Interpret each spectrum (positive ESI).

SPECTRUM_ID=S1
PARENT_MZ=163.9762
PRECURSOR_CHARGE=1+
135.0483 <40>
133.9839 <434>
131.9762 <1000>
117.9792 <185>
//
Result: Reads as inorganic or metal-containing ion. A better scan would help confirm this. (p = 0.63). Elutes at 16.6 min.

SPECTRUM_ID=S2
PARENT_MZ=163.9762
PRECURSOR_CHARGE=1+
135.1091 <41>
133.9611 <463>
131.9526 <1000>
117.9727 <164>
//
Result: Reads as inorganic or metal-containing ion. (p = 0.80). Elutes at 16.4 min.

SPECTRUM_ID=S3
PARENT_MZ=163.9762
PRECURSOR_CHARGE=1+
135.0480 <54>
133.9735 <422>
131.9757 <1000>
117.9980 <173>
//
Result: Reads as inorganic or metal-containing ion. A better scan would help confirm this. (p = 0.50). Elutes at 16.4 min.

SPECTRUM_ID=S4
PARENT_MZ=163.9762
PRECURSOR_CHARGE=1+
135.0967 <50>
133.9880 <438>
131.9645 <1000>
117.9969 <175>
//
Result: Reads as inorganic or metal-containing ion. A better scan would help confirm this. (p = 0.69). Elutes at 16.5 min.

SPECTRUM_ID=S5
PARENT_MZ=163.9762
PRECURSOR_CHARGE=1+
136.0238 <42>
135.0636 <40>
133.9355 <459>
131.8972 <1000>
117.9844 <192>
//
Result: Reads as inorganic or metal-containing ion. A better scan would help confirm this. (p = 0.72). Elutes at 16.4 min.

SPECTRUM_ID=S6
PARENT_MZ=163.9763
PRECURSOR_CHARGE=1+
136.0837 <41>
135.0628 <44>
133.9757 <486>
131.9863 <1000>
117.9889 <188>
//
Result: Likely nickel adduct ion: NiC7H6O+. A better scan would help confirm this. (p = 0.70). Elutes at 16.5 min.

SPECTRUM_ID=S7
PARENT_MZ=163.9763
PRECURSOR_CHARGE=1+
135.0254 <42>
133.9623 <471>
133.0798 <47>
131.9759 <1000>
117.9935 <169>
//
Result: Reads as inorganic or metal-containing ion. A better scan would help confirm this. (p = 0.77). Elutes at 16.4 min.

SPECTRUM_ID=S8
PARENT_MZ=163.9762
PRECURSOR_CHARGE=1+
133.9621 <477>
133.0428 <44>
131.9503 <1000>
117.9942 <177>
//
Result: Reads as inorganic or metal-containing ion. A better scan would help confirm this. (p = 0.71). Elutes at 16.6 min.

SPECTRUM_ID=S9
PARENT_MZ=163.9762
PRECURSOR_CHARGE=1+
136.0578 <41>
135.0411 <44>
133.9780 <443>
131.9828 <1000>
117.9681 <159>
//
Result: Reads as inorganic or metal-containing ion. A better scan would help confirm this. (p = 0.73). Elutes at 16.6 min.

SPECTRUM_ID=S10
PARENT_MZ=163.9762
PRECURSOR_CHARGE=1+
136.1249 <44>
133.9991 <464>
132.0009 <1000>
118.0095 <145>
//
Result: Reads as inorganic or metal-containing ion. A better scan would help confirm this. (p = 0.70). Elutes at 16.5 min.

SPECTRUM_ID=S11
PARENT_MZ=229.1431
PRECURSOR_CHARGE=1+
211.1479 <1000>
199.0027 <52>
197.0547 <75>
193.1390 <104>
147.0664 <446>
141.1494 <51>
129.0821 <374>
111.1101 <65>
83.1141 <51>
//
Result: Tentative composition C12H21O4+. A better scan would help confirm this. Much of the strong signal is not assigned to this ion. Elutes at 16.6 min.

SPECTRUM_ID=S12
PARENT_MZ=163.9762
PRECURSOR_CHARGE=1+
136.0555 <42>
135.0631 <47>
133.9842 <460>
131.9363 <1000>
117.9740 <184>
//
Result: Reads as inorganic or metal-containing ion. A better scan would help confirm this. (p = 0.73). Elutes at 16.6 min.

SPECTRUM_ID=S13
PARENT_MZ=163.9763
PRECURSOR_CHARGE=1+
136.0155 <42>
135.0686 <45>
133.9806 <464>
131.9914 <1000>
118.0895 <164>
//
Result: Reads as inorganic or metal-containing ion. A better scan would help confirm this. (p = 0.77). Elutes at 16.5 min.

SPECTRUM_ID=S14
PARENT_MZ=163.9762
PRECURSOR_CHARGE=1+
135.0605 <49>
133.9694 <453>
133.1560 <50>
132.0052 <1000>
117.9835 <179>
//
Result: Reads as inorganic or metal-containing ion. A better scan would help confirm this. (p = 0.78). Elutes at 16.5 min.

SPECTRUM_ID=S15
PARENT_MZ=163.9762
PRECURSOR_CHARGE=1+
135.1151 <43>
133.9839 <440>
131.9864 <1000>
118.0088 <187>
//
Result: Likely nickel adduct ion: NiC7H6O+. A better scan would help confirm this. (p = 0.60). Elutes at 16.6 min.

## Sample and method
Species: Homo sapiens
Acquired on: LTQ Orbitrap Velos (Thermo Scientific)
Material: maternal plasma
Data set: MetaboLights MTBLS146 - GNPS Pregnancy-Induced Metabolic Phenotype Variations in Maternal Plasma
